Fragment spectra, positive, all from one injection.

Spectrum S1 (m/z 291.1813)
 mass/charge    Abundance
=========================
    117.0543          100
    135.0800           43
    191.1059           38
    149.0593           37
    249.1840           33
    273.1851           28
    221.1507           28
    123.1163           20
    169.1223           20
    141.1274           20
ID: Best ion formula, uncertain: C14H27O6+. The call may need more than this one scan. tR 737 s.
Peaks: 191.1059 C12H15O2+; 169.1223 C10H17O2+; 149.0593 C9H9O2+; 141.1274 C9H17O+; 135.0800 C9H11O+; 123.1163 C9H15+; 117.0543 C5H9O3+

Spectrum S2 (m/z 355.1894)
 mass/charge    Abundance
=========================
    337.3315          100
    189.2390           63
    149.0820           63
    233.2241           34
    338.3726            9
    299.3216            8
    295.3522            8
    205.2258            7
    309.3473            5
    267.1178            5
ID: The ion is C22H27O4+. This scan alone may not settle the call. Some main peaks are unassigned, so the spectrum may be mixed. tR 748 s.

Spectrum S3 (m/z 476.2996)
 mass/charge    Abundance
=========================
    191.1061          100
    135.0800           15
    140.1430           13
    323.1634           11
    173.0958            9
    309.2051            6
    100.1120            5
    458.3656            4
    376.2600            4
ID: [M+NH4]+ of C27H38O6, probably CCCCOCCOCC(O)COc1ccc(C(C)(C)c2ccc(OCC3CO3)cc2)cc1. Class: Benzene and substituted derivatives. tR 791 s.
Peaks: 309.2051 C18H29O4+ from *C(C)(C)c1ccc(OCC(O)COCCOCCCC)cc1; 191.1061 C12H15O2+ from *C(C)(C)c1ccc(OCC2CO2)cc1; 173.0958 C12H13O+; 135.0800 C9H11O+
Structure candidates for C27H38O6 [M+NH4]+, most likely first: CCCCOCCOCC(O)COc1ccc(C(C)(C)c2ccc(OCC3CO3)cc2)cc1 (0.76); none of these (0.24)

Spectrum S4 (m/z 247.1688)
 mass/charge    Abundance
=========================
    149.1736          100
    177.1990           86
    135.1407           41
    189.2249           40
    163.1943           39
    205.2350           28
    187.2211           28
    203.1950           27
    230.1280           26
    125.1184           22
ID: The ion is C16H23O2+. This scan alone may not settle the call. Some main peaks are unassigned, so the spectrum may be mixed. tR 725 s.

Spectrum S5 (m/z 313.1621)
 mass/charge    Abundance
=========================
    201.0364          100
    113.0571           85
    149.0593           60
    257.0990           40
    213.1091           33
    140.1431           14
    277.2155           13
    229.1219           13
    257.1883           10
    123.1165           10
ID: Best ion formula, uncertain: C14H26NaO6+. This scan alone may not settle the call. tR 735 s.
Peaks: 257.0990 C10H18NaO6+ (loss of C4H8); 213.1091 C9H18NaO4+; 201.0364 C6H10NaO6+; 149.0593 C9H9O2+; 123.1165 C9H15+; 113.0571 C4H10NaO2+
Structure candidates for C14H26O6 [M+Na]+, most likely first: CC(C)(C)OC(=O)OCCCCOC(=O)OC(C)(C)C (in silico) (0.10); none of these (0.90)

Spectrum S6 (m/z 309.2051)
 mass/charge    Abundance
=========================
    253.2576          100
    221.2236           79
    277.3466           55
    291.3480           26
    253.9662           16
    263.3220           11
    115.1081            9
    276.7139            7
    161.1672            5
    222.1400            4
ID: The ion is C18H29O4+. This scan alone may not settle the call. Some main peaks are unassigned, so the spectrum may be mixed. tR 729 s.

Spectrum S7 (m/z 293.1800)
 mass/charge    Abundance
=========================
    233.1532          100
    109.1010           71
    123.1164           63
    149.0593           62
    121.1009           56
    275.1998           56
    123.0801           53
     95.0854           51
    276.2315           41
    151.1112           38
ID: No annotation. tR 754 s.

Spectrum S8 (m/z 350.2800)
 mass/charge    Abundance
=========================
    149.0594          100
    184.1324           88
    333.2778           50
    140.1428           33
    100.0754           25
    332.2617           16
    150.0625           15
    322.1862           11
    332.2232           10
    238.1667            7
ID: Small ions: 140.1428 C9H18N+. Tentative formulas, best first: C20H36N3O2+ 0.16. tR 719 s.

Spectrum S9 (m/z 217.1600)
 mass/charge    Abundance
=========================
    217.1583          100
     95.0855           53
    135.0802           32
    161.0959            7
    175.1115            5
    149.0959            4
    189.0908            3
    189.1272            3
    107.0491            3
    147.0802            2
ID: Ion C15H21O+, likely [M+H]+ of C15H20O; structure open. tR 740 s.
Peaks: 217.1583 C15H21O+ precursor; 189.1272 C13H17O+ (loss of C2H4); 175.1115 C12H15O+ (loss of C3H6); 161.0959 C11H13O+ (loss of C4H8); 149.0959 C10H13O+ (loss of C5H8); 147.0802 C10H11O+ (loss of C5H10); 135.0802 C9H11O+ (loss of C6H10); 107.0491 C7H7O+; 95.0855 C7H11+

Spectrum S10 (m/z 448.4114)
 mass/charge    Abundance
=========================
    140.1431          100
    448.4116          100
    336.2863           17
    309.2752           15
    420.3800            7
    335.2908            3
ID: Small ions: 140.1431 C9H18N+. Tentative formulas, best first: C29H54NO2+ 0.37. tR 745 s.

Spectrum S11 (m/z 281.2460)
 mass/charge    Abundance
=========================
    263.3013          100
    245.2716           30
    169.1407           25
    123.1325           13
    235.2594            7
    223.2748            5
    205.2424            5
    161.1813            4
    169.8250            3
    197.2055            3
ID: Best ion formula, uncertain: C18H33O2+. This scan alone may not settle the call. Some main peaks are unassigned, so the spectrum may be mixed. tR 785 s.

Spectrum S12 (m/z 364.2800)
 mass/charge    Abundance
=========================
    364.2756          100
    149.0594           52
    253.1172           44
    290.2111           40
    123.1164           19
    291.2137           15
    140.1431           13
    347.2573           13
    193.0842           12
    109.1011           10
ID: Small ions: 140.1431 C9H18N+, 123.1164 C9H15+, 109.1011 C8H13+. tR 735 s.

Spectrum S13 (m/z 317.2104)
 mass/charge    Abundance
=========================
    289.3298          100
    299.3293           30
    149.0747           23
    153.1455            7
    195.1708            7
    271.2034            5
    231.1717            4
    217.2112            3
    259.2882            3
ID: The ion is C20H29O3+. This scan alone may not settle the call. Some main peaks are unassigned, so the spectrum may be mixed. tR 744 s.

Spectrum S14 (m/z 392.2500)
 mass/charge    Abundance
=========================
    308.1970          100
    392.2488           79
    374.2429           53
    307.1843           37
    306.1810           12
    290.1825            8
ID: Tentative formulas, best first: C19H35N3NaO4+ 0.26. tR 756 s.

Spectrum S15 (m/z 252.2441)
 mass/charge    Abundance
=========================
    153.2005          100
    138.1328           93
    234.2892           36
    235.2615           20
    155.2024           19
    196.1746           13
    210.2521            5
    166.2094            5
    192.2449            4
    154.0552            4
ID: The ion is C15H30N3+. This scan alone may not settle the call. Some main peaks are unassigned, so the spectrum may be mixed. tR 742 s.

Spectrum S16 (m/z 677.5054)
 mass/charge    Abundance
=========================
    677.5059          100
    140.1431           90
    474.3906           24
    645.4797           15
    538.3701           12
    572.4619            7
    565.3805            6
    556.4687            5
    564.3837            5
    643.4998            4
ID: Best ion formula, uncertain: C37H74O8P+. This scan alone may not settle the call. tR 720 s.

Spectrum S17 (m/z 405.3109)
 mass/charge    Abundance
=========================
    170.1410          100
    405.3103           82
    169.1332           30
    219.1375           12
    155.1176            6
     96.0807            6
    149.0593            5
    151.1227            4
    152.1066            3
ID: Small ions: 96.0807 C6H10N+. Tentative formulas, best first: C24H41N2O3+ 0.37. tR 767 s.

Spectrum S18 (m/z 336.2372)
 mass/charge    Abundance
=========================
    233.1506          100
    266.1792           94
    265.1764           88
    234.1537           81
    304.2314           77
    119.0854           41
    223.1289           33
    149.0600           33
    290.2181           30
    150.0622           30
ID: Small ions: 119.0854 C9H11+. tR 748 s.

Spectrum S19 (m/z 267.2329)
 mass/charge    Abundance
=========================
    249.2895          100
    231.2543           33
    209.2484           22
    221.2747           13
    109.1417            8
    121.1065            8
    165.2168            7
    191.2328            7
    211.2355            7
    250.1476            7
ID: Best ion formula, uncertain: C17H31O2+. This scan alone may not settle the call. Some main peaks are unassigned, so the spectrum may be mixed. tR 741 s.

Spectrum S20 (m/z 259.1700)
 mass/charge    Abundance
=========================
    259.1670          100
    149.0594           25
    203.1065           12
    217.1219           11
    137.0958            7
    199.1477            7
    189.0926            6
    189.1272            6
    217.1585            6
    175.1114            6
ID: Tentative formulas, best first: C17H23O2+ 0.60. If C17H23O2+: peaks explained: 217.1585 C15H21O+, 217.1219 C14H17O2+, 203.1065 C13H15O2+, 199.1477 C15H19+, 189.1272 C13H17O+, 175.1114 C12H15O+, 149.0594 C9H9O2+, 137.0958 C9H13O+. tR 759 s.

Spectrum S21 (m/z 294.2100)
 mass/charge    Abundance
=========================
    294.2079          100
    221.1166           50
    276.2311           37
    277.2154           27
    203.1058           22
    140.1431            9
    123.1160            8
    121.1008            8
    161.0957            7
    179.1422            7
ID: Not annotated. tR 723 s.

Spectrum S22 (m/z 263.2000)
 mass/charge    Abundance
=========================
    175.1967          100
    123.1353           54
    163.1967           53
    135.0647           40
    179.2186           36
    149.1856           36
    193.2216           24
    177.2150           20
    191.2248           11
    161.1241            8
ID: Best ion formula, uncertain: C17H27O2+. This scan alone may not settle the call. Some main peaks are unassigned, so the spectrum may be mixed. tR 724 s.

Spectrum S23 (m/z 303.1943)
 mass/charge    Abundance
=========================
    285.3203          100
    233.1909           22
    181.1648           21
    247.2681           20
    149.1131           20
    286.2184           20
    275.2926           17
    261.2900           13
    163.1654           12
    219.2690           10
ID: The ion is C19H27O3+. This scan alone may not settle the call. Some main peaks are unassigned, so the spectrum may be mixed. tR 731 s.

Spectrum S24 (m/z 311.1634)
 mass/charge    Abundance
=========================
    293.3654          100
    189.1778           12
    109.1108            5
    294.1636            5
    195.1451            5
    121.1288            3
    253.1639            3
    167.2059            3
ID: The ion is C20H23O3+. This scan alone may not settle the call. Some main peaks are unassigned, so the spectrum may be mixed. tR 763 s.

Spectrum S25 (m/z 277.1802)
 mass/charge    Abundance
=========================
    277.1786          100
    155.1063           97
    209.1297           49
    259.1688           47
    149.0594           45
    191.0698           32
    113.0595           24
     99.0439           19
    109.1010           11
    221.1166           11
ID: Ion C17H25O3+, likely [M+H]+ of C17H24O3; structure open. tR 777 s.
Peaks: 277.1786 C17H25O3+ precursor; 259.1688 C17H23O2+ (loss of H2O); 221.1166 C13H17O3+ (loss of C4H8); 191.0698 C11H11O3+ (loss of C6H14); 155.1063 C9H15O2+; 149.0594 C9H9O2+; 113.0595 C6H9O2+; 109.1010 C8H13+; 99.0439 C5H7O2+

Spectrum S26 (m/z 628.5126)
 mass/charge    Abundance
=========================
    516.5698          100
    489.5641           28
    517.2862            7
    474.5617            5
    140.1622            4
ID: Likely inorganic or metal-containing ion. This scan alone may not settle the call. tR 749 s.

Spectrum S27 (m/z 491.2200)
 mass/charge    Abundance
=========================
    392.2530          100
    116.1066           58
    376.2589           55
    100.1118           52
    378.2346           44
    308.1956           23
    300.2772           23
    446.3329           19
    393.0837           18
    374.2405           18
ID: Small ions: 100.1118 C6H14N+. tR 722 s.

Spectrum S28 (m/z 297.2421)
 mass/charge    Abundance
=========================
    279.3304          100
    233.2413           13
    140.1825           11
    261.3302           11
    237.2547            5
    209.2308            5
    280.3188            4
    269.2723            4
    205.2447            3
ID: The ion is C18H33O3+. This scan alone may not settle the call. Some main peaks are unassigned, so the spectrum may be mixed. tR 736 s.

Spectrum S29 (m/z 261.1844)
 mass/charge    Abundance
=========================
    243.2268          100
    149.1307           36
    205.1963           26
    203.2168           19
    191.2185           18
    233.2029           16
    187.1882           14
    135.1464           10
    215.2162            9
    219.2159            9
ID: The ion is C17H25O2+. This scan alone may not settle the call. Some main peaks are unassigned, so the spectrum may be mixed. tR 758 s.

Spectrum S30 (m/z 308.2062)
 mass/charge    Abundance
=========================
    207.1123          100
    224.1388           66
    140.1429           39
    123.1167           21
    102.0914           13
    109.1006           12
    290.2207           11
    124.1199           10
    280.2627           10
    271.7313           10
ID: Small ions: 140.1429 C9H18N+, 123.1167 C9H15+. tR 743 s.

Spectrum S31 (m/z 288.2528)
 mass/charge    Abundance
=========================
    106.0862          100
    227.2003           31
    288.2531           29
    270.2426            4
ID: [M+H]+ of C16H33NO3; probably Lauryl diethanolamide, CCCCCCCCCCCC(=O)N(CCO)CCO or a near isomer. Class: Fatty Acyls. tR 762 s.
Peaks: 288.2531 C16H34NO3+ precursor; 227.2003 C14H27O2+ (loss of C2H7NO); 106.0862 C4H12NO2+
Structure candidates for C16H33NO3 [M+H]+, most likely first: Lauryl diethanolamide, CCCCCCCCCCCC(=O)N(CCO)CCO (0.87); none of these (0.13)

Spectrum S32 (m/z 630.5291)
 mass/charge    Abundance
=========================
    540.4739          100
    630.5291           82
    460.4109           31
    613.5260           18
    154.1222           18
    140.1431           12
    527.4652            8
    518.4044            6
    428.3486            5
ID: Likely inorganic or metal-containing ion. This scan alone may not settle the call. tR 718 s.

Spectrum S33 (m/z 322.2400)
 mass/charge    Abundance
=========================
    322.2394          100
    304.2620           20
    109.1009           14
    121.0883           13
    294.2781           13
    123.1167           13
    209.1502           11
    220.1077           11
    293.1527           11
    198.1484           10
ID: Small ions: 109.1009 C8H13+. tR 752 s.

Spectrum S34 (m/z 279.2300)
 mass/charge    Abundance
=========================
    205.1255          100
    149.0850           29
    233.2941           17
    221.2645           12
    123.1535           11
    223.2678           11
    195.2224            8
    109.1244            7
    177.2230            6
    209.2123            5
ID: The ion is C18H31O2+. This scan alone may not settle the call. Some main peaks are unassigned, so the spectrum may be mixed. tR 790 s.

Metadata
Species: Homo sapiens
MS platform: LTQ Orbitrap Velos
Preparation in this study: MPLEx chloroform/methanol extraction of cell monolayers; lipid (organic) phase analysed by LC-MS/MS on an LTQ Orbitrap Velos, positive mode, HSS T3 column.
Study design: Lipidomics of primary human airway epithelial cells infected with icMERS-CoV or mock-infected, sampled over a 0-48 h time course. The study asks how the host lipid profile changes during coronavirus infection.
Treatment: mock infection
Material: primary human airway epithelial cells
Time: 0 h
Method: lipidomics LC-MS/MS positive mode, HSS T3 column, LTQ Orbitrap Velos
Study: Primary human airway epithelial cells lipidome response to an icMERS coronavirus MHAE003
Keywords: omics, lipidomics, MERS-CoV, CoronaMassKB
